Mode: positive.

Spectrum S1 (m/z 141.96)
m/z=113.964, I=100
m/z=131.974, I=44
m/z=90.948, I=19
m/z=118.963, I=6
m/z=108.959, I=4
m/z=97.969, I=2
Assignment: Likely inorganic or metal-containing ion. Retention 1.8 min.

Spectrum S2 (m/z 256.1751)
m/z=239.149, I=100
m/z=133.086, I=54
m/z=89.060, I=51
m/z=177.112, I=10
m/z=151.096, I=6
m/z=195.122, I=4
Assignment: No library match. No formula scored well. Retention 1.7 min.

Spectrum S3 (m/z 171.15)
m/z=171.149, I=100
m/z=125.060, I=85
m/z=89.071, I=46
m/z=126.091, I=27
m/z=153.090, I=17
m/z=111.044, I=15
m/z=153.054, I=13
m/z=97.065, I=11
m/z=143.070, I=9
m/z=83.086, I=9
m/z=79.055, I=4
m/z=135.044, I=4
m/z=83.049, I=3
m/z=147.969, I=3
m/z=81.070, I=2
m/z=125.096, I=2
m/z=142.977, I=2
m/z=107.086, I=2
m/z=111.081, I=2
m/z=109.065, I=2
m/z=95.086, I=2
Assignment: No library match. No formula scored well. Fragments with one fitting formula: 126.091 C7H12NO+, 97.065 C6H9O+, 89.071 C3H9N2O+, 83.086 C6H11+. Retention 1.8 min.

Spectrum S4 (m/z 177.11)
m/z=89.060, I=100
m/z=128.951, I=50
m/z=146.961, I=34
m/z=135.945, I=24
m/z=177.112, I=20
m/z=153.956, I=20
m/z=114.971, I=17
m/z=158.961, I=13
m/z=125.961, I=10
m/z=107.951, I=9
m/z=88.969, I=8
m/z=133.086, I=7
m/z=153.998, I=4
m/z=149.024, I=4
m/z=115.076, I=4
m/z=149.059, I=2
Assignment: The ion at 89.060 would be the monomer if this is a proton-bound dimer. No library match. No formula scored well. Fragments with one fitting formula: 133.086 C6H13O3+. Retention 1.8 min.

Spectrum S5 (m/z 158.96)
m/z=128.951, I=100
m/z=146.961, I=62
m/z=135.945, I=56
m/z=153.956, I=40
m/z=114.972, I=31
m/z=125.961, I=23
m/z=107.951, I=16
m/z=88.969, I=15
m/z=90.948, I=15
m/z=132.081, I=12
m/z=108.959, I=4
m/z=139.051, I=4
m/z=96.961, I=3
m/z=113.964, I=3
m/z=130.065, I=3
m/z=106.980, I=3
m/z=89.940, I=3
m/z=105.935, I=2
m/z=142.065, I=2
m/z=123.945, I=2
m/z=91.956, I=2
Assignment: Likely inorganic or metal-containing ion. Retention 1.8 min.

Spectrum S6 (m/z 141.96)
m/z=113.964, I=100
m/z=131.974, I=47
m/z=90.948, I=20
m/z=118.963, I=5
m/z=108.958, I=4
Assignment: Likely inorganic or metal-containing ion. Retention 1.7 min.

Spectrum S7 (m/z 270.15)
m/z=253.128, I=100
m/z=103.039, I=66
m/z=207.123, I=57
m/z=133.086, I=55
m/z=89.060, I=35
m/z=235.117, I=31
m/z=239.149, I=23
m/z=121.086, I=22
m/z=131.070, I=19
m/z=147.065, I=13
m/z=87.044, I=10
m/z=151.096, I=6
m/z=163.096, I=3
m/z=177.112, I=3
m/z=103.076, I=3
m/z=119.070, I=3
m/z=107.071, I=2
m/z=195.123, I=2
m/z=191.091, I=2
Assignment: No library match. No formula scored well. Fragments with one fitting formula: 133.086 C6H13O3+, 121.086 C5H13O3+, 89.060 C4H9O2+, 87.044 C4H7O2+. Possible markers: 133.086 (polyethylene glycol unit), 89.060 (polyethylene glycol unit). Retention 1.8 min.

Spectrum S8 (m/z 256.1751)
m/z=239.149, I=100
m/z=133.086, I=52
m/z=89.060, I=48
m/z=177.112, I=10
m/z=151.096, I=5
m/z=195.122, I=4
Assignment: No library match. No formula scored well. Retention 1.8 min.

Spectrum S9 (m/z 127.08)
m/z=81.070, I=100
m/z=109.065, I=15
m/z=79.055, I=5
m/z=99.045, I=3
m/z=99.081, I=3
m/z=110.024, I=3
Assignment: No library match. No formula scored well. Retention 1.8 min.

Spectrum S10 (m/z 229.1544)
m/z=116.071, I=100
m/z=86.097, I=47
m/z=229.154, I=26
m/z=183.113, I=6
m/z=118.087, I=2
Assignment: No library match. No formula scored well. Fragments with one fitting formula: 116.071 C5H10NO2+, 86.097 C5H12N+. Possible markers: 86.097 (leucine or isoleucine immonium). Retention 1.8 min.

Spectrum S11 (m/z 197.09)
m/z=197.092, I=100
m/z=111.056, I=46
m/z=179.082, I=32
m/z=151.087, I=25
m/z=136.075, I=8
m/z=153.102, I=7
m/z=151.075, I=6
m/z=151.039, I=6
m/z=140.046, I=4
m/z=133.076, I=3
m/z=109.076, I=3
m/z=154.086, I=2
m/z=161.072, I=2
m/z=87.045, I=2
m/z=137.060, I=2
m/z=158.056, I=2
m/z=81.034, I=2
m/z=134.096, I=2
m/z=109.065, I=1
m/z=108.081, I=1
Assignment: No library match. No formula scored well. Fragments with one fitting formula: 140.046 C5H6N3O2+, 133.076 C8H9N2+, 109.076 C6H9N2+. Retention 1.7 min.

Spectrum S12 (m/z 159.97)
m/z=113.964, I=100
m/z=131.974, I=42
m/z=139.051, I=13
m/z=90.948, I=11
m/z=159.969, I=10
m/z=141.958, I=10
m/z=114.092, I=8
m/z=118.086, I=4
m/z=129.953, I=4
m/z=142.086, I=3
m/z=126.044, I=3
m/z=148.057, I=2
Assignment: Likely inorganic or metal-containing ion. Retention 1.7 min.

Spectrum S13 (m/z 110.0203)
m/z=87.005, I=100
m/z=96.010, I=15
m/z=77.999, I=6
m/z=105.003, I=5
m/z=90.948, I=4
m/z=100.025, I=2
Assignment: Reads as magnesium adduct ion (MgC2H4N3O+). Retention 1.7 min.

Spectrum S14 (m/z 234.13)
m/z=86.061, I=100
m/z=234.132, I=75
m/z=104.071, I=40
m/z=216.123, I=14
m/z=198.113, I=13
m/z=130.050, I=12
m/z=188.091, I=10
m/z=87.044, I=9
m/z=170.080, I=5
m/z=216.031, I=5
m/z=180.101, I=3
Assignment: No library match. No formula scored well. Retention 1.7 min.

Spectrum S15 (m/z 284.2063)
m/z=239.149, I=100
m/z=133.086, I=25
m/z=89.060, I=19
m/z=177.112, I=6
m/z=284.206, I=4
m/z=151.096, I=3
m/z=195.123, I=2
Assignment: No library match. No formula scored well. Retention 1.8 min.

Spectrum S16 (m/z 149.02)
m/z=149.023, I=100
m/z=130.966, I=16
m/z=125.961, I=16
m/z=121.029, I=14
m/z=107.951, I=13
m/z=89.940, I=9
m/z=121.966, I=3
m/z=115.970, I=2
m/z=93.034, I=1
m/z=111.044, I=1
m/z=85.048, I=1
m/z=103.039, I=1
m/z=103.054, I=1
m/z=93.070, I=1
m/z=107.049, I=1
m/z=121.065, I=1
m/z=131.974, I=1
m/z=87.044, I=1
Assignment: Likely inorganic or metal-containing ion. Retention 1.8 min.

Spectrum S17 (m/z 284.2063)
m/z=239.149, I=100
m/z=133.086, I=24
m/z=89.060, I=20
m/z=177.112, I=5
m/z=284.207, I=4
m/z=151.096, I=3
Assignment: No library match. No formula scored well. Retention 1.7 min.

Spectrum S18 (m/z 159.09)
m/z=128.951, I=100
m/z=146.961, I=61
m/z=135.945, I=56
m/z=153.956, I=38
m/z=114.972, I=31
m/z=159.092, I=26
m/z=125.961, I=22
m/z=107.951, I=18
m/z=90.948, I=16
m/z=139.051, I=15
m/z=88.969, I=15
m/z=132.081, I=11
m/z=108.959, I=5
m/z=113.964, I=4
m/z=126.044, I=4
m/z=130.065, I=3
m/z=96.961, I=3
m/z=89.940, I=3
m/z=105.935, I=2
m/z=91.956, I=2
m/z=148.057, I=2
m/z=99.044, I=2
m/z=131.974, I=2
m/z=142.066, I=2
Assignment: Likely inorganic or metal-containing ion. Retention 1.8 min.

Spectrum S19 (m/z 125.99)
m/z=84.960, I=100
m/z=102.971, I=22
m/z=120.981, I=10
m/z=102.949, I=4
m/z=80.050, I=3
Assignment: Likely inorganic or metal-containing ion. Retention 1.7 min.

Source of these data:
Source: Homo sapiens
Instrument: Q Exactive
Sample metadata: material: feces; method: Q Exactive
Study: AMG SeedGrant
Tags: fecal, American gut, uk gut
